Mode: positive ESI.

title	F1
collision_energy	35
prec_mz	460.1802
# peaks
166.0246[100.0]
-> Low-mass fragments fit 166.0246 C6H4N3O3+. Tentative formulas, best first: C19H27N5NaO7+, score 0.09. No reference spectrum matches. Elutes at 1720 s.

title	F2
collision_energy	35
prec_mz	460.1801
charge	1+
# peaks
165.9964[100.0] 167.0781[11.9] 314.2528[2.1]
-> Formula: undetermined. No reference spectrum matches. Elutes at 1729 s.

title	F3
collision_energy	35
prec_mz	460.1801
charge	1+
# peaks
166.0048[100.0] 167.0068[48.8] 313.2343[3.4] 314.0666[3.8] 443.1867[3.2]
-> Formula: undetermined. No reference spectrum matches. Elutes at 1731 s.

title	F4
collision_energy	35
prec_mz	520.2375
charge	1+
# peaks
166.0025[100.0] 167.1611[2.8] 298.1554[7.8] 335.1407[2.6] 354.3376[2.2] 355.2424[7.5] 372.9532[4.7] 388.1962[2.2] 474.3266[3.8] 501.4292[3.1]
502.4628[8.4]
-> Formula: undetermined. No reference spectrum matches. The spectrum may be mixed. Elutes at 1740 s.

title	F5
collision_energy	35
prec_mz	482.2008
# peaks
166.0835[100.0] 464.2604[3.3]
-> Tentative formulas, best first: C23H32NO10+, score 0.12. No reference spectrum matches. Elutes at 1742 s.

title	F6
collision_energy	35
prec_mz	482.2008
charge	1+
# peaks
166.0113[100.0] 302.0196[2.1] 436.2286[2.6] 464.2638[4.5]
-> Tentative formulas, best first: C23H32NO10+, score 0.23. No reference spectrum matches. Elutes at 1746 s.

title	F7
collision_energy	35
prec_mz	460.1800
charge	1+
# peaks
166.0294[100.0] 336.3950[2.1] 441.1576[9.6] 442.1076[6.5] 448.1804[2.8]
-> Tentative formulas, best first: C20H30NO11+, score 0.29. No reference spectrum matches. Elutes at 1754 s.

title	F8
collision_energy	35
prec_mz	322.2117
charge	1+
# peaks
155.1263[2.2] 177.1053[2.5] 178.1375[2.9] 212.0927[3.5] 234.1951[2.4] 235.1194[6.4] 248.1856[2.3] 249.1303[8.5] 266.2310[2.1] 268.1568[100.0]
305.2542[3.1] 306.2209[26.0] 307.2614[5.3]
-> Tentative formulas, best first: C17H28N3O3+, score 0.12. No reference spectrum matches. Elutes at 1764 s.

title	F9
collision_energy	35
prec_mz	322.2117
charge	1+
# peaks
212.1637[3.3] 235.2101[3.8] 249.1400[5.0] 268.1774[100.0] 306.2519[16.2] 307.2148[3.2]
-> Tentative formulas, best first: C17H28N3O3+, score 0.36. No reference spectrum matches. Elutes at 1766 s.

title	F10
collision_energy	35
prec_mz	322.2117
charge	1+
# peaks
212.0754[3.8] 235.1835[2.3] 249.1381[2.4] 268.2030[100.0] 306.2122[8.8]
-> Tentative formulas, best first: C17H28N3O3+, score 0.33. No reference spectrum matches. Elutes at 1770 s.

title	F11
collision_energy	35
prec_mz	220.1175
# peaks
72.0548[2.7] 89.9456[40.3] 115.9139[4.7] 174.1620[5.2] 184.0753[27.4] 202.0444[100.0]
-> Ion formula probably C9H18NO5+. This scan alone may not settle the call. Some main peaks are unassigned, so the spectrum may be mixed. Elutes at 1773 s.

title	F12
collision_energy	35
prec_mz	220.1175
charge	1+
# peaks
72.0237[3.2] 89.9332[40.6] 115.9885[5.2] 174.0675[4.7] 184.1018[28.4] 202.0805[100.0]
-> Ion formula probably C9H18NO5+. This scan alone may not settle the call. Some main peaks are unassigned, so the spectrum may be mixed. Elutes at 1774 s.

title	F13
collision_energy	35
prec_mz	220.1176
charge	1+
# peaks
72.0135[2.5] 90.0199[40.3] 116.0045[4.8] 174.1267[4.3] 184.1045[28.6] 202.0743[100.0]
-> Ion formula probably C9H18NO5+. This scan alone may not settle the call. Some main peaks are unassigned, so the spectrum may be mixed. Elutes at 1776 s.

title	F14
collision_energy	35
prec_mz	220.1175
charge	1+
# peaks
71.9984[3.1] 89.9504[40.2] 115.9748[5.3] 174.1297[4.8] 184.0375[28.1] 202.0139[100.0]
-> Ion formula probably C9H18NO5+. Some main peaks are unassigned, so the spectrum may be mixed. Elutes at 1778 s.

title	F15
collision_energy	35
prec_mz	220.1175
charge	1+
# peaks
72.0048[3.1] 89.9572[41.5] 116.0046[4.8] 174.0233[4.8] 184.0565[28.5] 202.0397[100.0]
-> Ion formula probably C9H18NO5+. This scan alone may not settle the call. Some main peaks are unassigned, so the spectrum may be mixed. Elutes at 1780 s.

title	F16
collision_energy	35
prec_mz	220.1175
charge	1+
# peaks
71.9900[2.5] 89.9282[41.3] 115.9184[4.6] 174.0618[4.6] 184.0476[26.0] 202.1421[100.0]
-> Ion formula probably C9H18NO5+. Some main peaks are unassigned, so the spectrum may be mixed. Elutes at 1782 s.

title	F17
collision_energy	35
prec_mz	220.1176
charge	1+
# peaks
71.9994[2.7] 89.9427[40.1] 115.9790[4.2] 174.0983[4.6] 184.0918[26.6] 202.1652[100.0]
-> Ion formula probably C9H18NO5+. This scan alone may not settle the call. Some main peaks are unassigned, so the spectrum may be mixed. Elutes at 1784 s.

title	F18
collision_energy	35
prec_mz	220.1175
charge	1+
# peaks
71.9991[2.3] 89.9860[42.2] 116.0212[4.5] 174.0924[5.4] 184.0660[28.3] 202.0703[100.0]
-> Ion formula probably C9H18NO5+. This scan alone may not settle the call. Some main peaks are unassigned, so the spectrum may be mixed. Elutes at 1786 s.

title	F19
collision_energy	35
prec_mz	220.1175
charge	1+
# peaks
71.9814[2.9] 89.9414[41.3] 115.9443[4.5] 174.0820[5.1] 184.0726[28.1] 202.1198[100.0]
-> Ion formula probably C9H18NO5+. This scan alone may not settle the call. Some main peaks are unassigned, so the spectrum may be mixed. Elutes at 1788 s.

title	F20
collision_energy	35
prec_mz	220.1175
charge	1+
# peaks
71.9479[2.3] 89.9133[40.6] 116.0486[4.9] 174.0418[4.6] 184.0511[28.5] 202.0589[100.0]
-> Ion formula probably C9H18NO5+. Some main peaks are unassigned, so the spectrum may be mixed. Elutes at 1790 s.

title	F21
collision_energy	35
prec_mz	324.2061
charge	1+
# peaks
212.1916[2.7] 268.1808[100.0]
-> Ion formula probably C20H26N3O+. Elutes at 1790 s.
Fragment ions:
268.1808: C17H22N3+ (loss of C3H4O)

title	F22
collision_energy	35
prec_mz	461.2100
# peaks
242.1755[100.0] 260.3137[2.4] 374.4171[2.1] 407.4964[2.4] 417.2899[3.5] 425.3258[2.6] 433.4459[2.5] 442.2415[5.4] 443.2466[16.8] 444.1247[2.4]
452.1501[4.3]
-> Formula: undetermined. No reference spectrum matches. Elutes at 1791 s.

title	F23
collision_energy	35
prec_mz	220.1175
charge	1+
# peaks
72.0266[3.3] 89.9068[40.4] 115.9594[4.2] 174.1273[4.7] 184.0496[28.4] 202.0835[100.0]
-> Ion formula probably C9H18NO5+. This scan alone may not settle the call. Elutes at 1792 s.

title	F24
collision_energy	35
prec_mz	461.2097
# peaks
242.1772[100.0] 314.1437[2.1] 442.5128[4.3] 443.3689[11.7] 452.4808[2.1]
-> Formula: undetermined. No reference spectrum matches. Elutes at 1793 s.

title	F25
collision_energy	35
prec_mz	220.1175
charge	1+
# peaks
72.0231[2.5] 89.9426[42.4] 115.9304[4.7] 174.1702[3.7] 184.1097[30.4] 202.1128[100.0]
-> Ion formula probably C9H18NO5+. Some main peaks are unassigned, so the spectrum may be mixed. Elutes at 1794 s.

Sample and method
Listed for the study as a whole: Petroselinum crispum, blank sample
Mass spectrometer: LTQ-FT (Thermo Fisher Scientific)
This injection: tissue: root; treatment: cultivation shelf grown, 34S labeled; cultivar: Paramount; organism: Petroselinum crispum
Data set: LC-MS analysis of parsley
